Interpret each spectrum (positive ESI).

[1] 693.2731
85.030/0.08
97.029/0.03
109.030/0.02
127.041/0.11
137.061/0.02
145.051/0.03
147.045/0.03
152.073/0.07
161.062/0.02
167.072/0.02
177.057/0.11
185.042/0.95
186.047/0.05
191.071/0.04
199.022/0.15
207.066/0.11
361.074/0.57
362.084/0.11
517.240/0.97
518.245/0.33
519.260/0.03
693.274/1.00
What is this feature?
Precursor loses C6H8O6 to 517.240. Fragments: 517.240 C26H38NaO9+, 185.042 C6H10NaO5+. Best ion formula, uncertain: C32H46NaO15+. Estimated probability 0.72. RT = 3.1 min

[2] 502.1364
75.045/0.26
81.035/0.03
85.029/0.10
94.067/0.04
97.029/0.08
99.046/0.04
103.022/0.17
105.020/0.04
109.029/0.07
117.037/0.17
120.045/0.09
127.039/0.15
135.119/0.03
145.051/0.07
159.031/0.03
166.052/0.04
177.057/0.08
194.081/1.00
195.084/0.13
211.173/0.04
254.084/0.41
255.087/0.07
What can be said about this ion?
By mass alone: 97.029 C5H5O2+, 85.029 C4H5O2+, 75.045 C3H7O2+. No formula scored well. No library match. RT = 3.0 min

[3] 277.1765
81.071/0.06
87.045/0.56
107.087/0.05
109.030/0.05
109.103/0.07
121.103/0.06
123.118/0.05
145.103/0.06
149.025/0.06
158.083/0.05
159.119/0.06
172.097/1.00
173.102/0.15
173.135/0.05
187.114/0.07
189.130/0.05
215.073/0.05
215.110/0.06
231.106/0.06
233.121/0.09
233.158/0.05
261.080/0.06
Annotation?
Best ion formula, uncertain: C12H25N2O5+. A better scan would help confirm this. Estimated probability 0.86. RT = 3.0 min

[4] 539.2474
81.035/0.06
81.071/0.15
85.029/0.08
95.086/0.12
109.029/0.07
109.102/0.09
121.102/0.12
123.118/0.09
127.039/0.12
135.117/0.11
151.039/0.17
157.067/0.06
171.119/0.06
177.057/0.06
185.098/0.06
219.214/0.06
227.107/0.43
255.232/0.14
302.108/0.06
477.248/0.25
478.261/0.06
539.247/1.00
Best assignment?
Likely formula C25H40O11 ([M+Na]+, ion C25H40NaO11+). A better scan would help confirm this. Estimated probability 0.88. RT = 3.1 min.
Possible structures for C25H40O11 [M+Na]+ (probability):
- CC1=CC(=O)CC(C)(C)C1CCC(C)OC1OC(CO)C(O)C(OC(=O)CC(C)(O)CC(=O)O)C1O: 8%
- CC1=CC(=O)CC(C)(C)C1CCC(C)OC1OC(COC(=O)CC(C)(O)CC(=O)O)C(O)C(O)C1O (in silico): 7%
- something else: 85%

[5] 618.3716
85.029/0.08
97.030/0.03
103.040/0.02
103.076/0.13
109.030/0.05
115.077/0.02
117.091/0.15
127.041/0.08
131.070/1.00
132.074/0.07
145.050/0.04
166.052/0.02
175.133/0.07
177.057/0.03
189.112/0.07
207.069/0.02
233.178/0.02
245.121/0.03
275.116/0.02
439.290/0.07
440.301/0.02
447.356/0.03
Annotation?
By mass alone: 103.076 C5H11O2+, 85.029 C4H5O2+. No formula scored well. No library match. RT = 3.2 min

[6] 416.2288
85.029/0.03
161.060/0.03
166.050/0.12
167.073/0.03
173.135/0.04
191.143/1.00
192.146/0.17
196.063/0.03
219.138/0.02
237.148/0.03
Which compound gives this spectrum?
No formula scored well. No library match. RT = 3.2 min

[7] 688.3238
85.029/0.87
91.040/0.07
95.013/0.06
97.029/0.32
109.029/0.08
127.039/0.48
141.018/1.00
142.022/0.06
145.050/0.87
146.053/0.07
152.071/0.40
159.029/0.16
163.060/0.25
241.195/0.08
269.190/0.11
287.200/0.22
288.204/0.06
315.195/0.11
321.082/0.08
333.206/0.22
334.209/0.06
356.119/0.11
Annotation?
By mass alone: 109.029 C6H5O2+, 97.029 C5H5O2+, 95.013 C5H3O2+, 91.040 C3H7O3+, 85.029 C4H5O2+. No formula scored well. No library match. RT = 3.1 min

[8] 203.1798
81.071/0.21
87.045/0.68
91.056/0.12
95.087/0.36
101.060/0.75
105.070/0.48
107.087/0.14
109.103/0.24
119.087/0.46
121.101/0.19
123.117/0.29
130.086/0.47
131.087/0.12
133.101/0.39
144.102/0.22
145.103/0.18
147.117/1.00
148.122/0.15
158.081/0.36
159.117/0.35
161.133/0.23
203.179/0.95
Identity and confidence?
Precursor loses C3H6 to 161.133, C4H8 to 147.117. Peaks explained: 161.133 C12H17+, 159.117 C12H15+, 147.117 C11H15+, 133.101 C10H13+, 123.117 C9H15+, 105.070 C8H9+. Ion formula C15H23+; adduct and structure open. RT = 3.1 min

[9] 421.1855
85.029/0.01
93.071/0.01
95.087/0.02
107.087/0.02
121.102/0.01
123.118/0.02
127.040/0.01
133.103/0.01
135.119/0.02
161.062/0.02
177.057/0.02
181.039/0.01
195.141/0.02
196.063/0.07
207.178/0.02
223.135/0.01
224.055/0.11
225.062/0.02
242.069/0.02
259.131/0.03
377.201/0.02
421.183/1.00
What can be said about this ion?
By mass alone: 127.040 C6H7O3+, 123.118 C9H15+, 107.087 C8H11+, 93.071 C7H9+, 85.029 C4H5O2+. No formula scored well. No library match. RT = 3.1 min

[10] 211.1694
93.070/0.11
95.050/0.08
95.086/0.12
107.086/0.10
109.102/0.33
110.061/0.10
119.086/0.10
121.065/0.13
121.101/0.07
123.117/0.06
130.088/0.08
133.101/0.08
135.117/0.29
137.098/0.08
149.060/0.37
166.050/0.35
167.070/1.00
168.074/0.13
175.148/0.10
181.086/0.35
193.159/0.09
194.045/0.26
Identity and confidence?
Best ion formula, uncertain: C13H23O2+. Some main peaks are unassigned, so the spectrum may be mixed. RT = 3.1 min

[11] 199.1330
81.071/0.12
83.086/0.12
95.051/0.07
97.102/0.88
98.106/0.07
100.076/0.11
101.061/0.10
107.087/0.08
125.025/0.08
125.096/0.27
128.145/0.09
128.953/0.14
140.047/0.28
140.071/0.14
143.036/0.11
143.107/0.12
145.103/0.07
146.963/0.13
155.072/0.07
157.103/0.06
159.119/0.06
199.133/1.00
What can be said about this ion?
Peaks explained: 143.107 C8H15O2+, 125.096 C8H13O+, 97.102 C7H13+, 83.086 C6H11+. Best ion formula, uncertain: C11H19O3+. Estimated probability 0.73. RT = 3.0 min

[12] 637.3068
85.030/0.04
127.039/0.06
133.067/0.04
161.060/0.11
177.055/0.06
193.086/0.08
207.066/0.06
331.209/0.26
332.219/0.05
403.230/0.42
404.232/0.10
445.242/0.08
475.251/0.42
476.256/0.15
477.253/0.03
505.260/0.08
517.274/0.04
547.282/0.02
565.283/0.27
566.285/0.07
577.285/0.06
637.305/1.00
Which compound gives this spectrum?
Precursor loses C2H4O2 to 577.285. By mass alone: 127.039 C6H7O3+. No formula scored well. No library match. RT = 3.2 min

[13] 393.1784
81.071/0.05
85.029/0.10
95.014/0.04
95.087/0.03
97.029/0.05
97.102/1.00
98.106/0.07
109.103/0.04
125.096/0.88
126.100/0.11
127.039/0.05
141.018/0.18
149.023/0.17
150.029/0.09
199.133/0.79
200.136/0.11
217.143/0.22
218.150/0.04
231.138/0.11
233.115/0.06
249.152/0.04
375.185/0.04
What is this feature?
By mass alone: 97.102 C7H13+, 85.029 C4H5O2+, 81.071 C6H9+. No formula scored well. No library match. RT = 3.0 min

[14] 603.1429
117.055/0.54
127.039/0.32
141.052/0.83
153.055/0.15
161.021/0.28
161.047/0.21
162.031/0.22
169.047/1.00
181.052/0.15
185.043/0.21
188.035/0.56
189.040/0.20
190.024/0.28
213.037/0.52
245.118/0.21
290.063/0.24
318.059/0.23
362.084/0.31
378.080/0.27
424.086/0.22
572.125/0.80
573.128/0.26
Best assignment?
By mass alone: 117.055 C5H9O3+. No formula scored well. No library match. RT = 3.0 min

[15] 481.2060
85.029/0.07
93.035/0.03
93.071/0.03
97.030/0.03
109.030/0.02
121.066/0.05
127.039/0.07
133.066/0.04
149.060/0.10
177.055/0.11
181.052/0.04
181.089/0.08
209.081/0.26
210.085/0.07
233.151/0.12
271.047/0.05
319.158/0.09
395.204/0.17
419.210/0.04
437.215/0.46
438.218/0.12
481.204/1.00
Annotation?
Best ion formula, uncertain: C22H34NaO10+. A better scan would help confirm this. Estimated probability 0.67. RT = 3.0 min

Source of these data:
Organism or sample type: Zea mays
Instrument: Q-Exactive
Sample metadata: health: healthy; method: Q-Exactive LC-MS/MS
Title: 3D-Maize I
Accession: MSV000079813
